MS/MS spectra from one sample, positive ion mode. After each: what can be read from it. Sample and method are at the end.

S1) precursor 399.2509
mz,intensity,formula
98.984,103,H4O4P+
100.112,80,
101.060,76,C5H9O2+
101.096,148,C6H13O+
111.044,140,C6H7O2+
123.117,31,
125.000,55,C2H6O4P+
129.055,99,C6H9O3+
143.010,215,C2H8O5P+
193.084,30,
199.073,999,C6H16O5P+
209.079,29,
213.054,36,
243.100,29,
267.120,47,
299.162,207,C12H28O6P+
343.074,42,
381.315,59,
-> [M+H]+ of C18H39O7P; probably Tri(butoxyethyl)phosphate, CCCCOCCOP(=O)(OCCOCCCC)OCCOCCCC or a near isomer. Likely class: Organic phosphoric acids and derivatives. Estimated probability 0.87. tR 4713 s.
Ranked candidates for C18H39O7P [M+H]+: Tri(butoxyethyl)phosphate, CCCCOCCOP(=O)(OCCOCCCC)OCCOCCCC (0.44) | not listed (0.56)

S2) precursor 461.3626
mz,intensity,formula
96.938,20,
100.112,108,
101.116,31,
123.082,30,
149.023,999,C8H5O3+
191.216,24,
206.798,22,
209.818,21,
231.780,22,
255.120,26,
325.783,21,
329.156,32,
373.982,23,
385.431,20,
387.171,92,
389.251,40,
-> Tentative composition C29H49O4+. The call may need more than this one scan. Estimated probability 0.63. tR 4722 s.

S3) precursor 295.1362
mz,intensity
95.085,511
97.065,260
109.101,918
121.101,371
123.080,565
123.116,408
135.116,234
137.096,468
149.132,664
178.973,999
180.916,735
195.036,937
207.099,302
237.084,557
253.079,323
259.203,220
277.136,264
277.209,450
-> Reads as siloxane background ion. A better scan would help confirm this. Estimated probability 0.93. tR 4716 s.

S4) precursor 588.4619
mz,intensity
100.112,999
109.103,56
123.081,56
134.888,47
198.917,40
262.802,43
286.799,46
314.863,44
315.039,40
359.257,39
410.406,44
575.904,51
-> Small ions: 123.081 C8H11O+, 100.112 C6H14N+. Ranked ion formulas (unconfirmed): C36H62NO5+, score 0.47. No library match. tR 4693 s.

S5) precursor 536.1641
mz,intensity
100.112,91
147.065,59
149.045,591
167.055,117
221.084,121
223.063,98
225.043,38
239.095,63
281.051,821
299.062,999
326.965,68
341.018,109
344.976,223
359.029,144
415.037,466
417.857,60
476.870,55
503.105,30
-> Small ions: 147.065 C6H11O4+, 100.112 C6H14N+. Formula: undetermined. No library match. tR 4730 s.

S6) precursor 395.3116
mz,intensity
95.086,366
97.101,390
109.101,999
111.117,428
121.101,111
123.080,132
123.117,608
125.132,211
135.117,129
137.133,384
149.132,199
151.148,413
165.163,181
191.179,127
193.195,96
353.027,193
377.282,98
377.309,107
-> Small ions: 165.163 C12H21+, 151.148 C11H19+, 149.132 C11H17+, 137.133 C10H17+, 135.117 C10H15+, 125.132 C9H17+, 123.117 C9H15+, 121.101 C9H13+, 111.117 C8H15+, 109.101 C8H13+, 97.101 C7H13+, 95.086 C7H11+. Formula: undetermined. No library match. tR 4706 s.

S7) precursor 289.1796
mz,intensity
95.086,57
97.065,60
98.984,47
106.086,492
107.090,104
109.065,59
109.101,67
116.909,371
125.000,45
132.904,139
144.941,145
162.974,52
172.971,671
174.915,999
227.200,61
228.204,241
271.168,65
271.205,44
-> Small ions: 109.101 C8H13+, 109.065 C7H9O+, 97.065 C6H9O+, 95.086 C7H11+. Formula: undetermined. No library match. tR 4772 s.

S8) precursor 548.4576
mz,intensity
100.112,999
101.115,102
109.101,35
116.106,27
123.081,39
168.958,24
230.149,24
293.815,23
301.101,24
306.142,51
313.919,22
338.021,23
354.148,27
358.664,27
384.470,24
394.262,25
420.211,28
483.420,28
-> Small ions: 100.112 C6H14N+. Ranked ion formulas (unconfirmed): C34H63NO2P+, score 0.14. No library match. tR 4703 s.

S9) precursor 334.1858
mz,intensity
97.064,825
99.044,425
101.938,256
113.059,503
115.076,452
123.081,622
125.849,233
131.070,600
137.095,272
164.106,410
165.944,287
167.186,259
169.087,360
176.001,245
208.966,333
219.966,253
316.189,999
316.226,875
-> Tentative composition C15H28NO7+. The call may need more than this one scan. tR 4696 s.

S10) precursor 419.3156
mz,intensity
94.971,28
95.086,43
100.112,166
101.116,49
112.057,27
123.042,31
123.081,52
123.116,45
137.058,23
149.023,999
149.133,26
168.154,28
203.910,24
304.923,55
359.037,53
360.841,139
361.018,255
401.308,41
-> Small ions: 123.081 C8H11O+, 100.112 C6H14N+. Formula: undetermined. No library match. tR 4721 s.

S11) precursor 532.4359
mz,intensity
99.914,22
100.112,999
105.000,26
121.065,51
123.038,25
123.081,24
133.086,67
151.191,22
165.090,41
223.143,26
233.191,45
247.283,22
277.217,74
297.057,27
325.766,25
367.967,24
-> Ranked ion formulas (unconfirmed): C33H58NO4+, score 0.85. Assuming C33H58NO4+: peaks explained: 277.217 C18H29O2+, 233.191 C16H25O+, 165.090 C10H13O2+, 121.065 C8H9O+, 100.112 C6H14N+. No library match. tR 4746 s.

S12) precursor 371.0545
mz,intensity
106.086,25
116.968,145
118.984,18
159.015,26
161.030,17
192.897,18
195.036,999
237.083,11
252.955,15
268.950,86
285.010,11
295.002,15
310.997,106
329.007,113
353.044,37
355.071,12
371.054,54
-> Reads as metal adduct ion. Estimated probability 0.78. tR 4709 s.

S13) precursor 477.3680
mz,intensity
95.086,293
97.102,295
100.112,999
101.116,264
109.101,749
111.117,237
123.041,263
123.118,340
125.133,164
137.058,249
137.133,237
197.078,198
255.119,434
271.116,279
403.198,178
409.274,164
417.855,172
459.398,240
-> Small ions: 137.133 C10H17+, 125.133 C9H17+, 123.118 C9H15+, 111.117 C8H15+, 109.101 C8H13+, 100.112 C6H14N+, 97.102 C7H13+, 95.086 C7H11+. Formula: undetermined. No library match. tR 4755 s.

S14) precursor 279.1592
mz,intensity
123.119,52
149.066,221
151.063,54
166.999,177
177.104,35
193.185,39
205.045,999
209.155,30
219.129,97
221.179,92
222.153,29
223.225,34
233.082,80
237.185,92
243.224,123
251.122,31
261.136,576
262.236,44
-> Tentative composition C16H23O4+. A better scan would help confirm this. Much of the strong signal is not assigned to this ion. tR 4713 s.

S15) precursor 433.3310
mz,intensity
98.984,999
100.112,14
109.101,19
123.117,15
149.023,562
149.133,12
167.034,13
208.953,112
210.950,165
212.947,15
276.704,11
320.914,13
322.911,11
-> Tentative composition C27H45O4+. Much of the strong signal is not assigned to this ion. tR 4741 s.

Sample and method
Sample origin: Mus musculus
Acquired on: LTQ Orbitrap Velos Pro
Study design: Lipidomics of mouse lung after infection with wild-type or mutant H7N9 influenza virus, compared with mock inoculation. Lungs were collected at 1, 2, 4 and 7 days after infection with about 5 biological replicates per group.
Method: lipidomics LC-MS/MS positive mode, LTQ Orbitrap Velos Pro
Material: lung
Time: 2 days
Title: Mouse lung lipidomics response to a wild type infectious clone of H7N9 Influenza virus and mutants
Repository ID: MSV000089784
